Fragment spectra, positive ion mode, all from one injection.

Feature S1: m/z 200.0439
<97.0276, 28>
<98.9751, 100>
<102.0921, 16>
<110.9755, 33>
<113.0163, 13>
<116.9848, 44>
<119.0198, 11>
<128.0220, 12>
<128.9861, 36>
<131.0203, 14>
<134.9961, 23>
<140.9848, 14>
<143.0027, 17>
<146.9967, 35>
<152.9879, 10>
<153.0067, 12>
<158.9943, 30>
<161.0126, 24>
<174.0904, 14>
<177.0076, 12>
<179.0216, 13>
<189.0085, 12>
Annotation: Probably not a sample metabolite as such: calcium adduct ion, CaC4H13N2O3Na+. Elutes at 17 s.

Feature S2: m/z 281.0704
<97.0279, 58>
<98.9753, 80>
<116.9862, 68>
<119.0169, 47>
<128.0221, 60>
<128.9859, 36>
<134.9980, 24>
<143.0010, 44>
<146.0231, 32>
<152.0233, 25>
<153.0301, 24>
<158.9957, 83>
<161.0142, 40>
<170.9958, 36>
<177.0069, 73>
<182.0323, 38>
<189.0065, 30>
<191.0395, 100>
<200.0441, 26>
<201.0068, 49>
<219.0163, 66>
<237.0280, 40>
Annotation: Probably not a sample metabolite as such: calcium adduct ion, CaC12H17O5+. Elutes at 17 s.

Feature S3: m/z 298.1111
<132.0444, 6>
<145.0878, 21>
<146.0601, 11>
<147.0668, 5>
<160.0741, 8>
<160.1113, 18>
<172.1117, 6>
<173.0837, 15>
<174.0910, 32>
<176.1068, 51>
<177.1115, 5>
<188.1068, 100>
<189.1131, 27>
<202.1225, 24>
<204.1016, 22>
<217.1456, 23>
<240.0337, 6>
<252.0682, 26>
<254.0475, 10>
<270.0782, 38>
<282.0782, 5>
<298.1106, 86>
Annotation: Ion formula probably C14H20NO4S+. Elutes at 201 s.
Fragment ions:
- 298.1106: C14H20NO4S+ (precursor)
- 282.0782: C13H16NO4S+
- 270.0782: C12H16NO4S+
- 254.0475: C11H12NO4S+
- 252.0682: C12H14NO3S+
- 217.1456: C14H19NO+•
- 204.1016: C12H14NO2+
- 202.1225: C13H16NO+
- 188.1068: C12H14NO+
- 176.1068: C11H14NO+
- 174.0910: C11H12NO+
- 173.0837: C11H11NO+•
- 172.1117: C12H14N+
- 160.1113: C11H14N+
- 146.0601: C9H8NO+
- 145.0878: C10H11N+•
- 132.0444: C8H6NO+

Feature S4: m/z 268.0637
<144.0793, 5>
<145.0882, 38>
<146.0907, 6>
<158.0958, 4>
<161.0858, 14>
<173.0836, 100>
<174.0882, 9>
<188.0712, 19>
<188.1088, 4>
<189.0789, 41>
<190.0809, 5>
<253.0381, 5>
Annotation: Formula candidates: C12H14NO4S+ (score 0.85, explains 70%). If right, neutral C12H13NO4S, [M+H]+. Under C12H14NO4S+: fragment formulas: 188.0712 C11H10NO2+, 158.0958 C11H12N+. Elutes at 202 s.

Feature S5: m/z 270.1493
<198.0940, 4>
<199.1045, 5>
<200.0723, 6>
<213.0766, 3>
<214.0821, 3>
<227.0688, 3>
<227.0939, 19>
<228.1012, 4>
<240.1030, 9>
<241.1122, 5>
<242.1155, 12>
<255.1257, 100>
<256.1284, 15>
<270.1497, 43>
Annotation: Formula candidates: C17H20NO2+ (score 0.92, explains 42%). If right, neutral C17H19NO2, [M+H]+. Elutes at 281 s.

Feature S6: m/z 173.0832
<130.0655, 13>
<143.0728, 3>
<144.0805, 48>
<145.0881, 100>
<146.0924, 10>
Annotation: Neutral losses: CO to 145.0881. Low-mass fragments fit 144.0805 C10H10N+, 130.0655 C9H8N+. Elutes at 282 s.

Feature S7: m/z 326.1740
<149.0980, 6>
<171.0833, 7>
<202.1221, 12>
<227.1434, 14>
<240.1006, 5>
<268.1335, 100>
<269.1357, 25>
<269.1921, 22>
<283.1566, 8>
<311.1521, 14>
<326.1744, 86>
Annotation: Ion formula probably C20H24NO3+. Elutes at 287 s.
Fragment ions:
- 326.1744: C20H24NO3+ (precursor)
- 311.1521: C19H21NO3+•
- 268.1335: C17H18NO2+
- 240.1006: C15H14NO2+
- 227.1434: C16H19O+
- 202.1221: C13H16NO+

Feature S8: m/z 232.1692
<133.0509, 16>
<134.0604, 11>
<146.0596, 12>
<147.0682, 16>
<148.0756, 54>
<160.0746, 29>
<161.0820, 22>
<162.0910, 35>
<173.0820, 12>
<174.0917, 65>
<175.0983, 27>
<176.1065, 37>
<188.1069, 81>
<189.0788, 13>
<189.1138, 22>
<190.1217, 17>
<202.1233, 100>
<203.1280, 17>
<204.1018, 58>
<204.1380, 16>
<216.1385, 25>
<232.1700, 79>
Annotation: Likely formula C15H21NO ([M+H]+, ion C15H22NO+). Elutes at 292 s.
Fragment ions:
- 232.1700: C15H22NO+ (precursor)
- 216.1385: C14H18NO+
- 204.1380: C13H18NO+
- 202.1233: C13H16NO+
- 190.1217: C12H16NO+
- 189.1138: C12H15NO+•
- 188.1069: C12H14NO+
- 176.1065: C11H14NO+
- 175.0983: C11H13NO+•
- 174.0917: C11H12NO+
- 162.0910: C10H12NO+
- 160.0746: C10H10NO+
- 148.0756: C9H10NO+
- 147.0682: C9H9NO+•
- 146.0596: C9H8NO+
- 134.0604: C8H8NO+
Possible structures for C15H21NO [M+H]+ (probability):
- 0.11 6-ethoxy-1,2,2,4-tetramethylquinoline, CCOc1ccc2c(c1)C(C)=CC(C)(C)N2C
- 0.89 not listed

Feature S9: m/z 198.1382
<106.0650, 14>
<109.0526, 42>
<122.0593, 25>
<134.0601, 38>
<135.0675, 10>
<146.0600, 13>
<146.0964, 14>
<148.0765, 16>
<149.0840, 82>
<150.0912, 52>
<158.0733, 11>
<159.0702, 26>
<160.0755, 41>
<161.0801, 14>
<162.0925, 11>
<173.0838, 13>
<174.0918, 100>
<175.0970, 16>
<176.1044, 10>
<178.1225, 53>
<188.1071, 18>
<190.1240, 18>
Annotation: No confident match or formula. Elutes at 316 s.

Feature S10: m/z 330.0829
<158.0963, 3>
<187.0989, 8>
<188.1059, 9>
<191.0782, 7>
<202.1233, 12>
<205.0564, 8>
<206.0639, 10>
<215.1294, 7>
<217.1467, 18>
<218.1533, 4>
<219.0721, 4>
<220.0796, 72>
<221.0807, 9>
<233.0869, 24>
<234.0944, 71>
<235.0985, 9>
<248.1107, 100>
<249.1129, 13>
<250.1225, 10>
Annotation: Formula candidates: C14H20NO4S2+ (score 0.59, explains 92%). If right, neutral C14H19NO4S2, [M+H]+. Under C14H20NO4S2+: assigned ions: 248.1107 C14H18NOS+, 234.0944 C13H16NOS+, 220.0796 C12H14NOS+, 206.0639 C11H12NOS+, 202.1233 C13H16NO+, 188.1059 C12H14NO+. Elutes at 316 s.

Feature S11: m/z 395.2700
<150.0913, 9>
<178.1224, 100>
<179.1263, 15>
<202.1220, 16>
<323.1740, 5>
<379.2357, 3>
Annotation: Likely formula C25H34N2O2 ([M+H]+, ion C25H35N2O2+). Elutes at 317 s.
Fragment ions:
- 323.1740: C20H23N2O2+
- 202.1220: C13H16NO+
- 178.1224: C11H16NO+
- 150.0913: C9H12NO+

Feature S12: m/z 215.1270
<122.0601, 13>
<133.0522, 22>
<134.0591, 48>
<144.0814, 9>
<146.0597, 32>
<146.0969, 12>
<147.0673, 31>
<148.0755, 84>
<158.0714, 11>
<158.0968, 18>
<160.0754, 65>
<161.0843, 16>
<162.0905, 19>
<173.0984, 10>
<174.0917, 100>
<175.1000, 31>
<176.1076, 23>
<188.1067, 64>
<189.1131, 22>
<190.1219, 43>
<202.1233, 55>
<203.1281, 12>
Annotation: Low-mass fragments fit 146.0969 C10H12N+. Elutes at 344 s.

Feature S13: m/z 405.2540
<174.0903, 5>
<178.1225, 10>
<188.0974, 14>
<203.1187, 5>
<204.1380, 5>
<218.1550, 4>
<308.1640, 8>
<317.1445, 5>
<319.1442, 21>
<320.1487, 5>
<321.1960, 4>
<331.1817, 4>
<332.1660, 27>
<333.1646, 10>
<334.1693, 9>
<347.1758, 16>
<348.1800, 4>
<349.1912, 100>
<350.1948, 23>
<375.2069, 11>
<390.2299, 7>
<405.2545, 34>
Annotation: Neutral losses: C4H8 to 349.1912. Formula candidates: C26H33N2O2+ (score 0.41, explains 69%). Elutes at 352 s.

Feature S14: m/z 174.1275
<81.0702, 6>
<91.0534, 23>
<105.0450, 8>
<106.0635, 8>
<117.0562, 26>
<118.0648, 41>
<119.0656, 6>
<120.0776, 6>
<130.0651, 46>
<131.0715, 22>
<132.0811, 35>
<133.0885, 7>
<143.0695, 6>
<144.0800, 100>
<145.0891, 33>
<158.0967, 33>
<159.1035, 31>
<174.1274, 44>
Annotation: [M+H]+ of C12H15N, probably 2,2,4-Trimethyl-1,2-dihydroquinoline, CC1=CC(C)(C)Nc2ccccc21. Elutes at 354 s.
Fragment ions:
- 174.1274: C12H16N+ (precursor)
- 159.1035: C11H13N+•
- 158.0967: C11H12N+
- 145.0891: C10H11N+•
- 144.0800: C10H10N+
- 132.0811: C9H10N+
- 130.0651: C9H8N+
- 118.0648: C8H8N+
- 117.0562: C8H7N+•
- 91.0534: C7H7+
- 81.0702: C6H9+
Possible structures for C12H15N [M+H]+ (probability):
- 0.83 2,2,4-Trimethyl-1,2-dihydroquinoline, CC1=CC(C)(C)Nc2ccccc21
- 0.17 not listed

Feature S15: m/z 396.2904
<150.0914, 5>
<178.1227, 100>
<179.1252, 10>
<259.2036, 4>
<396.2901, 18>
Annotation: Likely formula C26H37NO2 ([M+H]+, ion C26H38NO2+). Elutes at 362 s.
Fragment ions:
- 396.2901: C26H38NO2+ (precursor)
- 178.1227: C11H16NO+
- 150.0914: C9H12NO+

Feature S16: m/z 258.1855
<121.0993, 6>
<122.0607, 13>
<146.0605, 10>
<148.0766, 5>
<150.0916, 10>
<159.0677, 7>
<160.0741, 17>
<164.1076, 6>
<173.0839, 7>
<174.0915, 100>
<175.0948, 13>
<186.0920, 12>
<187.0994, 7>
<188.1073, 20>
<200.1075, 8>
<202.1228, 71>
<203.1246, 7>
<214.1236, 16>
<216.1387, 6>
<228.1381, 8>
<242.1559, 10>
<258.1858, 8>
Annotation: Likely formula C17H23NO ([M+H]+, ion C17H24NO+). Elutes at 381 s.
Fragment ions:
- 258.1858: C17H24NO+ (precursor)
- 228.1381: C15H18NO+
- 216.1387: C14H18NO+
- 214.1236: C14H16NO+
- 202.1228: C13H16NO+
- 200.1075: C13H14NO+
- 188.1073: C12H14NO+
- 186.0920: C12H12NO+
- 174.0915: C11H12NO+
- 164.1076: C10H14NO+
- 150.0916: C9H12NO+
- 146.0605: C9H8NO+
- 122.0607: C7H8NO+

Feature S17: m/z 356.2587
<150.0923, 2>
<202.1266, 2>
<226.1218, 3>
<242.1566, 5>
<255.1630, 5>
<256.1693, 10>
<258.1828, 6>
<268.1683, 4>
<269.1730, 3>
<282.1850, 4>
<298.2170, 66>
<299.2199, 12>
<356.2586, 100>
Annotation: Likely formula C23H33NO2 ([M+H]+, ion C23H34NO2+). Elutes at 399 s.
Fragment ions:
- 356.2586: C23H34NO2+ (precursor)
- 298.2170: C20H28NO+
- 282.1850: C19H24NO+
- 268.1683: C18H22NO+
- 256.1693: C17H22NO+
- 226.1218: C15H16NO+

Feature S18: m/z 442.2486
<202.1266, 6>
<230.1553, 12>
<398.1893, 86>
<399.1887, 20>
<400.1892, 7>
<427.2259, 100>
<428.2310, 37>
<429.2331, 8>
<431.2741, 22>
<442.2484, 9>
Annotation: Ion formula probably C28H32N3O2+. Elutes at 402 s.

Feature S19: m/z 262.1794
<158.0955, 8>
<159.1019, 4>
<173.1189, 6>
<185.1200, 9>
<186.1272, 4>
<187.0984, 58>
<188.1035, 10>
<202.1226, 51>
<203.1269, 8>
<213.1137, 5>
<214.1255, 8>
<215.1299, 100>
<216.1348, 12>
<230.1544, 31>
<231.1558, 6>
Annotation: Likely formula C16H23NO2 ([M+H]+, ion C16H24NO2+). Elutes at 403 s.
Fragment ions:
- 230.1544: C15H20NO+
- 215.1299: C14H17NO+•
- 202.1226: C13H16NO+
- 187.0984: C12H13NO+•
- 158.0955: C11H12N+

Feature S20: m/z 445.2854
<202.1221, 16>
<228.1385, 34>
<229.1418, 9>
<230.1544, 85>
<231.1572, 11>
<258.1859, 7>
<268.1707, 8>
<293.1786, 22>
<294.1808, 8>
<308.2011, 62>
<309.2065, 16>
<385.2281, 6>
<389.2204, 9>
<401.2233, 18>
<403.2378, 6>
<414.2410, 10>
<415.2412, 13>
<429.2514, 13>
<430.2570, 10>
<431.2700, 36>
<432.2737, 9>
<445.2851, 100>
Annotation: Neutral losses: CH5N to 414.2410, C4H8 to 389.2204. Formula candidates: C29H37N2O2+ (score 0.55, explains 77%). If right, neutral C29H36N2O2, [M+H]+. Under C29H37N2O2+: fragment formulas: 431.2700 C28H35N2O2+, 429.2514 C28H33N2O2+, 414.2410 C28H32NO2+, 403.2378 C26H31N2O2+, 401.2233 C26H29N2O2+, 389.2204 C25H29N2O2+, 385.2281 C26H29N2O+, 308.2011 C21H26NO+, 268.1707 C18H22NO+, 258.1859 C17H24NO+, 230.1544 C15H20NO+, 228.1385 C15H18NO+, 202.1221 C13H16NO+. Elutes at 419 s.

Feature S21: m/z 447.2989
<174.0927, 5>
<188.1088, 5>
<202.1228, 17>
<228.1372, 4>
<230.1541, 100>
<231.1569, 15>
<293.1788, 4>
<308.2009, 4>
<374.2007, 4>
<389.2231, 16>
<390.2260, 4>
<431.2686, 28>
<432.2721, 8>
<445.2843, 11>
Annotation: Likely formula C29H38N2O2 ([M+H]+, ion C29H39N2O2+). Elutes at 422 s.
Fragment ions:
- 431.2686: C28H35N2O2+
- 389.2231: C25H29N2O2+
- 230.1541: C15H20NO+
- 228.1372: C15H18NO+
- 202.1228: C13H16NO+

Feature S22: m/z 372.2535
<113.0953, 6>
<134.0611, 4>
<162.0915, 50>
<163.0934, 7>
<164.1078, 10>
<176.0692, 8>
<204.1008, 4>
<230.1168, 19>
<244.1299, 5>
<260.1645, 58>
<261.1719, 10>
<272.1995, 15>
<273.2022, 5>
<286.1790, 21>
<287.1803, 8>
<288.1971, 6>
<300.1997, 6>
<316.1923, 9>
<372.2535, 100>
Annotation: Likely formula C23H33NO3 ([M+H]+, ion C23H34NO3+). Elutes at 424 s.
Fragment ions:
- 372.2535: C23H34NO3+ (precursor)
- 288.1971: C18H26NO2+
- 286.1790: C18H24NO2+
- 272.1995: C18H26NO+
- 261.1719: C16H23NO2+•
- 260.1645: C16H22NO2+
- 230.1168: C14H16NO2+
- 204.1008: C12H14NO2+
- 162.0915: C10H12NO+
- 113.0953: C7H13O+

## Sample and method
Source given for the study: food metagenome
MS platform: maXis
Sample metadata: setting: liquid; extract: ethanol-water (9:1); food category: reference material_animalfeedorsupplement; method: C18 reverse phase UHPLC, ESI positive, Bruker maXis impact HD
Project: GFOP - Food - Beverage - Data set 1
